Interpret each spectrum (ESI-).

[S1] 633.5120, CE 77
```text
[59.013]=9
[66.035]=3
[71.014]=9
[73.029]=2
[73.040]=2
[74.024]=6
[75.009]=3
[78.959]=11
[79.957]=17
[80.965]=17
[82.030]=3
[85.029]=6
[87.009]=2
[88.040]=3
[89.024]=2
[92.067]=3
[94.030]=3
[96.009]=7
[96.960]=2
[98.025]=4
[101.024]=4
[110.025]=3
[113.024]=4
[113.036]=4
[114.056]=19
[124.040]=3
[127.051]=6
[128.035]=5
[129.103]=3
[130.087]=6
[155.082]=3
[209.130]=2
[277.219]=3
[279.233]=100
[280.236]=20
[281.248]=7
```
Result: Tentative composition C39H69O6-. It comes off at 4.7 min.
Fragment ions: 281.248: C18H33O2-; 279.233: C18H31O2-; 85.029: C4H5O2-; 71.014: C3H3O2-; 59.013: C2H3O2-

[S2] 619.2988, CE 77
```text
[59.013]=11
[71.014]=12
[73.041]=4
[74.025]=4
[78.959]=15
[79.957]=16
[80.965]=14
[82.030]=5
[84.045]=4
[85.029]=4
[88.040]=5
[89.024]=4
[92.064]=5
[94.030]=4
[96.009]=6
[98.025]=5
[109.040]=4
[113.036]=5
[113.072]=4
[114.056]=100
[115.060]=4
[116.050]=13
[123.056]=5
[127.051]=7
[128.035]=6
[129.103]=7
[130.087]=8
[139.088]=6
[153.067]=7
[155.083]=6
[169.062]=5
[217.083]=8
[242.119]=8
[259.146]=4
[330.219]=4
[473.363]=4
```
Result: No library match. No formula scored well. Small ions: 169.062 C7H9N2O3-, 155.083 C7H11N2O2-, 153.067 C7H9N2O2-, 139.088 C7H11N2O-, 130.087 C6H12NO2-, 129.103 C6H13N2O-, 128.035 C5H6NO3-, 127.051 C5H7N2O2-, 116.050 C8H6N-, 114.056 C5H8NO2-, 113.036 C4H5N2O2-, 96.009 C4H2NO2-, 88.040 C3H6NO2-, 71.014 C3H3O2-, 59.013 C2H3O2-. It comes off at 4.7 min.

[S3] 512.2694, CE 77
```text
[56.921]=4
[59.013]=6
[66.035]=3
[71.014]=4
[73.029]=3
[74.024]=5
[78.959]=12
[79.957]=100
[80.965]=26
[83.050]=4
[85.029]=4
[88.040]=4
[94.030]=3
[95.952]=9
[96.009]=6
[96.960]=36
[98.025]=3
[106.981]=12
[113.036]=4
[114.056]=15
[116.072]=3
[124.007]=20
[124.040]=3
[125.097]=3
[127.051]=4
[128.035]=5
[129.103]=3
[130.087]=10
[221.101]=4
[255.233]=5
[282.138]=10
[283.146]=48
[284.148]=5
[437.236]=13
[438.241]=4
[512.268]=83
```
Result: C26H42NO7S-; most likely C26H43NO7S as [M-H]-. No structure assigned. It comes off at 4.7 min.
Fragment ions: 512.268: precursor; 437.236: C24H37O5S-; 282.138: C11H24NO5S-; 255.233: C16H31O2-; 130.087: C6H12NO2-; 128.035: C5H6NO3-; 124.007: C2H6NO3S-; 114.056: C5H8NO2-; 106.981: C2H3O3S-; 96.960: HO4S-; 96.009: C4H2NO2-; 88.040: C3H6NO2-; 83.050: C5H7O-; 80.965: HO3S-; 74.024: C2H4NO2-; 71.014: C3H3O2-; 59.013: C2H3O2-

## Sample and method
Source given for the study: Mus musculus
Instrument: Thermo Q Exactive Orbitrap
Study design: Germ-free NOD mice were colonized with stool microbiota from human trial participants who did or did not respond to short-chain fatty acid biotherapy. Stool metabolomes of the pups were compared between mice receiving responder and non-responder microbiota.
This injection: material: Feces; chromatography: HILIC; Merck SeQuant ZIC-pHILIC (150 x 2.1mm,5um)
Data set: Human to mouse microbiota transfer model demonstrates disease-modifying effects of the short-chain fatty acid biotherapy modified microbiota
